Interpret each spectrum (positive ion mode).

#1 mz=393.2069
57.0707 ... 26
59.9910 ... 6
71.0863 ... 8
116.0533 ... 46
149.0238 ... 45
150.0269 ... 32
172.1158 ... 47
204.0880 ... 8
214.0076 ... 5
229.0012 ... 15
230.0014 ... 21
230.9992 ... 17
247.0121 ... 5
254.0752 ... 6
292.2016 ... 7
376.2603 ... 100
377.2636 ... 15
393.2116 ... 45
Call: Low-mass fragments fit 71.0863 C5H11+, 57.0707 C4H9+. No formula scored well. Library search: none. tR 2681 s.

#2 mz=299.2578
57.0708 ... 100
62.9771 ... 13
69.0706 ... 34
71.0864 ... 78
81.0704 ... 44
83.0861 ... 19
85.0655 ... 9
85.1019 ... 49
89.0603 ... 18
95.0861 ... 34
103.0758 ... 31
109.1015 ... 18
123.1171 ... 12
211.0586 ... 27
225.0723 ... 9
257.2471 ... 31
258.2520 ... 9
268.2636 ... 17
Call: Probably MG 15:0, C18H36O4, as [M+H-H2O]+. tR 2681 s.
Peaks: m/z 57.0708 C4H9+ | m/z 69.0706 C5H9+ | m/z 71.0864 C5H11+ | m/z 81.0704 C6H9+ | m/z 83.0861 C6H11+ | m/z 85.0655 C5H9O+ | m/z 85.1019 C6H13+ | m/z 95.0861 C7H11+ | m/z 103.0758 C5H11O2+ | m/z 109.1015 C8H13+ | m/z 123.1171 C9H15+

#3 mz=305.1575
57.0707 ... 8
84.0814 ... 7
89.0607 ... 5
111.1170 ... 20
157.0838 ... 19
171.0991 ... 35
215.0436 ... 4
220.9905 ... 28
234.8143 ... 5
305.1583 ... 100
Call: Low-mass fragments fit 111.1170 C8H15+, 89.0607 C4H9O2+, 84.0814 C5H10N+, 57.0707 C4H9+. No formula scored well. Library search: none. tR 2681 s.

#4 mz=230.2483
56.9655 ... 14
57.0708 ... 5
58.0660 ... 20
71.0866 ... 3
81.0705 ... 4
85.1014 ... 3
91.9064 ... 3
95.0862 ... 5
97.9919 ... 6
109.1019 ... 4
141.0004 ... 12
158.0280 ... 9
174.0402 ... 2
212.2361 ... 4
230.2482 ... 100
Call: Composition C14H32NO+; not identified further. tR 2681 s.

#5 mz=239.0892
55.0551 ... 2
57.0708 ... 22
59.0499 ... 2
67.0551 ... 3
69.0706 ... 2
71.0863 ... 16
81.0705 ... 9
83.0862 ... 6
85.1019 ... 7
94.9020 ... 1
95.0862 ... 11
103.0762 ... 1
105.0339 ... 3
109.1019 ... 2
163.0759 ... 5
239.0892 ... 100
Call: [M+Na]+ of C10H16O5; best candidate, uncertain: Lactone G (AA-DEG), O=C1CCCCC(=O)OCCOCCO1. This ion alone may not settle the call. tR 2683 s.
Peaks: m/z 55.0551 C4H7+ | m/z 57.0708 C4H9+ | m/z 59.0499 C3H7O+ | m/z 67.0551 C5H7+ | m/z 69.0706 C5H9+ | m/z 71.0863 C5H11+ | m/z 81.0705 C6H9+ | m/z 83.0862 C6H11+ | m/z 85.1019 C6H13+ | m/z 95.0862 C7H11+ | m/z 103.0762 C5H11O2+ | m/z 105.0339 C7H5O+ | m/z 109.1019 C8H13+ | m/z 163.0759 C10H11O2+ | m/z 239.0892 precursor

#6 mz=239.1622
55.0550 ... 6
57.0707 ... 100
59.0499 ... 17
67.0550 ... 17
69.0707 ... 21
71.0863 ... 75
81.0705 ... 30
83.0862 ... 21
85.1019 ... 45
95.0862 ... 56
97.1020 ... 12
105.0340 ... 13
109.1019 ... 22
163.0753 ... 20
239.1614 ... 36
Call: Ion formula probably C12H24NaO3+. The call may need more than this one scan. tR 2684 s.
Peaks: m/z 55.0550 C4H7+ | m/z 57.0707 C4H9+ | m/z 59.0499 C3H7O+ | m/z 67.0550 C5H7+ | m/z 69.0707 C5H9+ | m/z 71.0863 C5H11+ | m/z 81.0705 C6H9+ | m/z 83.0862 C6H11+ | m/z 85.1019 C6H13+ | m/z 95.0862 C7H11+ | m/z 97.1020 C7H13+ | m/z 109.1019 C8H13+ | m/z 239.1614 precursor

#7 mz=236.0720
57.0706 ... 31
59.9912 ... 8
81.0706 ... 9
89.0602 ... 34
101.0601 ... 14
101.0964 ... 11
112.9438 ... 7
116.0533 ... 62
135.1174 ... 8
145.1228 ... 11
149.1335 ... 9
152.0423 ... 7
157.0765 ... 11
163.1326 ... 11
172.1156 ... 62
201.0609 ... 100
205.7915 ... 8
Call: Low-mass fragments fit 157.0765 C10H9N2+, 101.0964 C6H13O+, 101.0601 C5H9O2+, 89.0602 C4H9O2+, 81.0706 C6H9+, 57.0706 C4H9+. No formula scored well. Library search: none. tR 2684 s.

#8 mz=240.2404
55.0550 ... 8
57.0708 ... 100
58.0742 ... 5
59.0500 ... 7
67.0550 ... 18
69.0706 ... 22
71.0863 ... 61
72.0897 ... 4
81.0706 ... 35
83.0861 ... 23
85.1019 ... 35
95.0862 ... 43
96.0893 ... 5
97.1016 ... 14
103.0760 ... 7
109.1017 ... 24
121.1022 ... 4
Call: Ion C16H31O+, likely [M+H-H2O]+ of C16H32O2; structure open. The selected precursor is its M+1 isotope peak. tR 2685 s.

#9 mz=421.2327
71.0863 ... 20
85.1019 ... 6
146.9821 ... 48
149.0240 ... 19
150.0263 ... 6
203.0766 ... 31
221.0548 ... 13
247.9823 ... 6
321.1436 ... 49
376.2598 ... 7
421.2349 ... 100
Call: Low-mass fragments fit 85.1019 C6H13+, 71.0863 C5H11+. No formula scored well. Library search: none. tR 2687 s.

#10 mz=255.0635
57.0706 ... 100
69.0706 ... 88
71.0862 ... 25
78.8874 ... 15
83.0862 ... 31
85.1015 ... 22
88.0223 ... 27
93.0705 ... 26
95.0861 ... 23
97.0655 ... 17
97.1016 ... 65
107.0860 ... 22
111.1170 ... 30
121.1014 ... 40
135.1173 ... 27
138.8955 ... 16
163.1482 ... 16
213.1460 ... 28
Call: Low-mass fragments fit 97.1016 C7H13+, 97.0655 C6H9O+, 95.0861 C7H11+, 93.0705 C7H9+, 85.1015 C6H13+, 83.0862 C6H11+, 71.0862 C5H11+, 69.0706 C5H9+, 57.0706 C4H9+. Candidate ion formulas, none certain: C8H16O7P+, score 0.30; C11H15N2OS2+, score 0.10. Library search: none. tR 2687 s.

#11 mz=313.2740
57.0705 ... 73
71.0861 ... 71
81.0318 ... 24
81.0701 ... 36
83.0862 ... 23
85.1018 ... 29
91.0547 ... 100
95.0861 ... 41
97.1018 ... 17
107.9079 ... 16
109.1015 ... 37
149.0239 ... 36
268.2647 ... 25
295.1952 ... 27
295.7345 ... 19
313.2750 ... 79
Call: Probably MG 16:0, C19H38O4, as [M+H-H2O]+. tR 2688 s.
Peaks: m/z 57.0705 C4H9+ | m/z 71.0861 C5H11+ | m/z 81.0701 C6H9+ | m/z 83.0862 C6H11+ | m/z 85.1018 C6H13+ | m/z 91.0547 C7H7+ | m/z 95.0861 C7H11+ | m/z 97.1018 C7H13+ | m/z 109.1015 C8H13+ | m/z 313.2750 precursor

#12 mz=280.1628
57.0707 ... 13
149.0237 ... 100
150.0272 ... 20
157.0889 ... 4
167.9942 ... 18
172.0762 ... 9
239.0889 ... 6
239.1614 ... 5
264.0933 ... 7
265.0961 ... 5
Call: Ion C16H23O4+, likely [M+H]+ of C16H22O4; structure open. The selected precursor is its M+1 isotope peak. tR 2689 s.

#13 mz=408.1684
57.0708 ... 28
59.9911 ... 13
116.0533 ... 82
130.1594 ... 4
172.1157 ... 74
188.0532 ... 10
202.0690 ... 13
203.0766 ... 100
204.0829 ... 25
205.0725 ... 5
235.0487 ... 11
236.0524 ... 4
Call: Low-mass fragments fit 57.0708 C4H9+. Candidate ion formulas, none certain: C17H30NO8S+, score 0.15. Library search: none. tR 2691 s.

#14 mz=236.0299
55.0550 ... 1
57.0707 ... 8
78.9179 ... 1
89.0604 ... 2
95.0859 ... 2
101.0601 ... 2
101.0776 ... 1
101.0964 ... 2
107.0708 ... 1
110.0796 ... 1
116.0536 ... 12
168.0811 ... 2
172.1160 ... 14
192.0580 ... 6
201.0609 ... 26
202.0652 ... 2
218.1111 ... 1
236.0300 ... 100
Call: No formula scored well. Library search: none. tR 2692 s.

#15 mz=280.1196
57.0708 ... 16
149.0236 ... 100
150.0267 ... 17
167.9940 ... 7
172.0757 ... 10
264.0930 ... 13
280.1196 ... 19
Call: Ion formula probably C14H19N2O2S+. The selected precursor is its M+1 isotope peak. tR 2692 s.

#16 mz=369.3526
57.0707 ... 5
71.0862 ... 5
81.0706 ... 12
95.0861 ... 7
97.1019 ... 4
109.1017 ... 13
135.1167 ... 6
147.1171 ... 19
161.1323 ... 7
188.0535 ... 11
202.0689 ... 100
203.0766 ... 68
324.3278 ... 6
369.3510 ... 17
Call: Low-mass fragments fit 147.1171 C11H15+, 109.1017 C8H13+, 95.0861 C7H11+, 81.0706 C6H9+. No formula scored well. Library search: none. tR 2693 s.

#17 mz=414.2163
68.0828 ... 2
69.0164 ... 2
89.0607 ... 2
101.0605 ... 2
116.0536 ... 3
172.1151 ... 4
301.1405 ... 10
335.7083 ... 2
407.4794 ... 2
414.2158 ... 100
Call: Low-mass fragments fit 101.0605 C5H9O2+, 89.0607 C4H9O2+. No formula scored well. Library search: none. tR 2693 s.

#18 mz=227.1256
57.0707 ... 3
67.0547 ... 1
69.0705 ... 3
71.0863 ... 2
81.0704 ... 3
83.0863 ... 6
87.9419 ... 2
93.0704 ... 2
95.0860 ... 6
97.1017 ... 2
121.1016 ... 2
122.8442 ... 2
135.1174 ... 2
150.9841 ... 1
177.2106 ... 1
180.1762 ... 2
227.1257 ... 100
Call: Ion formula probably C10H20NaO4+. The call may need more than this one scan. tR 2693 s.
Peaks: m/z 57.0707 C4H9+ | m/z 67.0547 C5H7+ | m/z 69.0705 C5H9+ | m/z 71.0863 C5H11+ | m/z 81.0704 C6H9+ | m/z 83.0863 C6H11+ | m/z 93.0704 C7H9+ | m/z 95.0860 C7H11+ | m/z 97.1017 C7H13+ | m/z 121.1016 C9H13+ | m/z 135.1174 C10H15+ | m/z 227.1257 precursor

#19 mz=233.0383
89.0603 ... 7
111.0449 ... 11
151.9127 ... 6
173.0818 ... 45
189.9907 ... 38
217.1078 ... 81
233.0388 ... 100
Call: No formula scored well. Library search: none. tR 2694 s.

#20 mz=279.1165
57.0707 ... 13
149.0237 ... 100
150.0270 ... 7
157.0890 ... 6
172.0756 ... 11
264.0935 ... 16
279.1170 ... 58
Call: Ion C14H19N2O2S+, likely [M+H]+ of C14H18N2O2S; structure open. Some main peaks are unassigned, so the spectrum may be mixed. tR 2696 s.

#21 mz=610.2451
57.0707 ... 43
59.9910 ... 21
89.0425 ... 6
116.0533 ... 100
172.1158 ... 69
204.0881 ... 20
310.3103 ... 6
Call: Low-mass fragments fit 57.0707 C4H9+. Candidate ion formulas, none certain: C31H41NNaO8S+, score 0.49. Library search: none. tR 2696 s.

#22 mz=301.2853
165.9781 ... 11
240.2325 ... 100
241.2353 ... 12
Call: Ion C17H37N2O2+, likely [M+H]+ of C17H36N2O2; structure open. tR 2696 s.
Peaks: m/z 240.2325 C15H30NO+
Chance of each structure for C17H36N2O2 [M+H]+: 30% lauramidopropyl dimethylamine oxide, CCCCCCCCCCCC(=O)NCCC[N+](C)(C)[O-] | 6% N-[2-(2-hydroxyethylamino)ethyl]tridecanamide, CCCCCCCCCCCCC(=O)NCCNCCO | 6% N-[3-(2-hydroxyethylamino)propyl]dodecanamide, CCCCCCCCCCCC(=O)NCCCNCCO | 5% N-[3-(1-hydroxyethylamino)propyl]dodecanamide, CCCCCCCCCCCC(=O)NCCCNC(C)O | 53% something else

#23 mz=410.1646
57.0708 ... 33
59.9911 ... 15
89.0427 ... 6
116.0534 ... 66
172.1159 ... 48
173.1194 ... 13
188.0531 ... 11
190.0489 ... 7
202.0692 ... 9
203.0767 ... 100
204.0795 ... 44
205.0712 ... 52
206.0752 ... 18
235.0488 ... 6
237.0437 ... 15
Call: Low-mass fragments fit 57.0708 C4H9+. Candidate ion formulas, none certain: C20H28NO6S+, score 0.14. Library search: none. tR 2696 s.

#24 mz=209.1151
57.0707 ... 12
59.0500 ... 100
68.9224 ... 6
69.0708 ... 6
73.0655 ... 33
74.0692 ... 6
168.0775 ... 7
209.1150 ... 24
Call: Low-mass fragments fit 168.0775 C7H10N3O2+, 73.0655 C4H9O+, 69.0708 C5H9+, 59.0500 C3H7O+, 57.0707 C4H9+. Candidate ion formulas, none certain: C8H13N6O+, score 0.14. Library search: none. tR 2697 s.

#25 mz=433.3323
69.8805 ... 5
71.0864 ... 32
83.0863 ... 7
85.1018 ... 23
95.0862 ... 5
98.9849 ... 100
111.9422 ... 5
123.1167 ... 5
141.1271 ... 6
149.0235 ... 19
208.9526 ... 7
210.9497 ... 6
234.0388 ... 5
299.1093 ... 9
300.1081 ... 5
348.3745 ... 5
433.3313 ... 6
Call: Ion formula probably C27H45O4+. Some main peaks are unassigned, so the spectrum may be mixed. tR 2697 s.

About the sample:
Source given for the study: environmental samples
Run details: material: fracking fluid; method: amino acid targeted analysis
Project: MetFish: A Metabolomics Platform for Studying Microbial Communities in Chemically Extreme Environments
